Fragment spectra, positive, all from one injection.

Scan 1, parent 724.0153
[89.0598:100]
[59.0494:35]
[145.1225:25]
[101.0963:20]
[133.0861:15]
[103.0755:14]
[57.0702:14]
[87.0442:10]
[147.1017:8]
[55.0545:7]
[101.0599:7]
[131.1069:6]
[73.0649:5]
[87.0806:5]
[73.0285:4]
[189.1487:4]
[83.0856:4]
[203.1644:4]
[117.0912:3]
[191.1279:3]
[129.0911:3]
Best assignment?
Small ions: 101.0599 C5H9O2+, 89.0598 C4H9O2+, 87.0442 C4H7O2+, 59.0494 C3H7O+, 57.0702 C4H9+, 55.0545 C4H7+. Commonly read as 89.0598 (polyethylene glycol unit), though other structures fit. Ranked ion formulas (unconfirmed): C20H24NO24P2+, score 0.09. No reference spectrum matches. Retention time: 20.2 min.

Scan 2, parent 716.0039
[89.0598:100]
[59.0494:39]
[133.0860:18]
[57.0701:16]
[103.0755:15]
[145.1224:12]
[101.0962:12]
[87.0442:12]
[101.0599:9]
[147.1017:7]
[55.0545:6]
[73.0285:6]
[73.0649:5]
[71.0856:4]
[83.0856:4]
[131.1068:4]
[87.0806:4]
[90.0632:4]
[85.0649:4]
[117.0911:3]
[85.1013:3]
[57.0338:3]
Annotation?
Small ions: 89.0598 C4H9O2+, 87.0442 C4H7O2+, 73.0285 C3H5O2+, 59.0494 C3H7O+, 57.0701 C4H9+, 55.0545 C4H7+. Commonly read as 89.0598 (polyethylene glycol unit), though other structures fit. No formula scored well. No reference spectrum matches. Retention time: 20.2 min.

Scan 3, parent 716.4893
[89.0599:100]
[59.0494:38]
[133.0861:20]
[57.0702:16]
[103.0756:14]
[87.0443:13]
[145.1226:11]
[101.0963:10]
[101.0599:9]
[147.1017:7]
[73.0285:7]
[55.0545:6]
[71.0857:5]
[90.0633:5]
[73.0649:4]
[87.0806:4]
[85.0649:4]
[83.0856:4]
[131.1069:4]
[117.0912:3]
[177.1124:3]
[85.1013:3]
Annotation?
Small ions: 103.0756 C5H11O2+, 101.0963 C6H13O+, 101.0599 C5H9O2+, 89.0599 C4H9O2+, 87.0443 C4H7O2+, 73.0285 C3H5O2+, 59.0494 C3H7O+, 57.0702 C4H9+, 55.0545 C4H7+. Commonly read as 89.0599 (polyethylene glycol unit), though other structures fit. No formula scored well. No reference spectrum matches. Retention time: 20.2 min.

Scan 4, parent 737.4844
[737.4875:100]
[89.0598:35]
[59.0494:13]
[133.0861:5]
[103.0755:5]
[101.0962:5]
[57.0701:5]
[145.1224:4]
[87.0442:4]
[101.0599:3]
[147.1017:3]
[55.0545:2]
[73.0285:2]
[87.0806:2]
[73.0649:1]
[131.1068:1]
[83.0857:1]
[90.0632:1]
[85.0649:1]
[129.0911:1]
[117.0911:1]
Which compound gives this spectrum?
Ranked ion formulas (unconfirmed): C41H69O11+, score 0.58. Top candidate: [M+H]+ of C41H68O11. Assuming C41H69O11+: peaks explained: 147.1017 C7H15O3+, 145.1224 C8H17O2+, 103.0755 C5H11O2+, 101.0962 C6H13O+, 101.0599 C5H9O2+, 87.0806 C5H11O+, 87.0442 C4H7O2+, 73.0649 C4H9O+, 73.0285 C3H5O2+, 59.0494 C3H7O+, 57.0701 C4H9+, 55.0545 C4H7+. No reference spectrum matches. Retention time: 20.2 min.

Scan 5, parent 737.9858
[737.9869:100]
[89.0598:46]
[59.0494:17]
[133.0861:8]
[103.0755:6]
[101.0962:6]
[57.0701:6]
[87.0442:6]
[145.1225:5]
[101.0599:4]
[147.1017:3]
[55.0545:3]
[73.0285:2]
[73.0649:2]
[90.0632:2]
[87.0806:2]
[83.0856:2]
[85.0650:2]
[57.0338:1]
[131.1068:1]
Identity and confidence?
Small ions: 101.0599 C5H9O2+, 89.0598 C4H9O2+, 87.0442 C4H7O2+, 59.0494 C3H7O+, 57.0701 C4H9+, 55.0545 C4H7+. Commonly read as 89.0598 (polyethylene glycol unit), though other structures fit. No formula scored well. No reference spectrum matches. Retention time: 20.2 min.

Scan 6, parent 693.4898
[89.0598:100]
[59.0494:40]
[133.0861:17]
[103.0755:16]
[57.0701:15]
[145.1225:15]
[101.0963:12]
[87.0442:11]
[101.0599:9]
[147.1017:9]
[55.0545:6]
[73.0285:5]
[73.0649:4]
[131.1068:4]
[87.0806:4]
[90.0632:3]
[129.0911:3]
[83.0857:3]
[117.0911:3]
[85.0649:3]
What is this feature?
Small ions: 89.0598 C4H9O2+, 87.0442 C4H7O2+, 73.0285 C3H5O2+, 59.0494 C3H7O+, 57.0701 C4H9+, 55.0545 C4H7+. Commonly read as 89.0598 (polyethylene glycol unit), though other structures fit. Ranked ion formulas (unconfirmed): C35H69N2O11+, score 0.15. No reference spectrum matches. Retention time: 20.2 min.

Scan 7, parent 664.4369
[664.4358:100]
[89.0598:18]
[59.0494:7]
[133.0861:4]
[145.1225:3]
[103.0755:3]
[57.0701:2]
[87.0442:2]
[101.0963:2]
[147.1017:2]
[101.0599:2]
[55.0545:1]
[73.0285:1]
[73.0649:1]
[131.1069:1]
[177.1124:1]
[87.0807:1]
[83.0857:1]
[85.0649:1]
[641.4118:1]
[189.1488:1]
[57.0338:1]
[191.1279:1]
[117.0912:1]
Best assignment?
Small ions: 101.0599 C5H9O2+, 89.0598 C4H9O2+, 87.0442 C4H7O2+, 73.0285 C3H5O2+, 59.0494 C3H7O+, 57.0701 C4H9+, 55.0545 C4H7+. Commonly read as 89.0598 (polyethylene glycol unit), though other structures fit. No formula scored well. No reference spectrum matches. Retention time: 20.2 min.

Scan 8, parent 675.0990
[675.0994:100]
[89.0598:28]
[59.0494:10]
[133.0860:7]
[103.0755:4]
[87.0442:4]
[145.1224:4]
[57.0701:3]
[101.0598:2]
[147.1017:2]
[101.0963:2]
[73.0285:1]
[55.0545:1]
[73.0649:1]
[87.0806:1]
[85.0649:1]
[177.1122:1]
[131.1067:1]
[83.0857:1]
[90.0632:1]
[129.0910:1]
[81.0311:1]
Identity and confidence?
Ranked ion formulas (unconfirmed): C33H23O16+, score 0.79. Top candidate: [M+H]+ of C33H22O16. Assuming C33H23O16+: fragment formulas: 101.0598 C5H9O2+, 87.0442 C4H7O2+, 73.0285 C3H5O2+, 59.0494 C3H7O+, 55.0545 C4H7+. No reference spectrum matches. Retention time: 20.2 min.

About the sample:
Mass spectrometer: Q Exactive HF
Study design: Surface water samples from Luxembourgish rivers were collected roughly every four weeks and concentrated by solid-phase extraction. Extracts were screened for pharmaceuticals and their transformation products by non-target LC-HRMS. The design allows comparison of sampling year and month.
Sample metadata: extract: solid-phase extraction (HLB disk), acetonitrile/water 10:90; setting: river, Luxembourg monitoring; method: LC-HRMS Q Exactive HF, positive mode; material: river surface water
Title: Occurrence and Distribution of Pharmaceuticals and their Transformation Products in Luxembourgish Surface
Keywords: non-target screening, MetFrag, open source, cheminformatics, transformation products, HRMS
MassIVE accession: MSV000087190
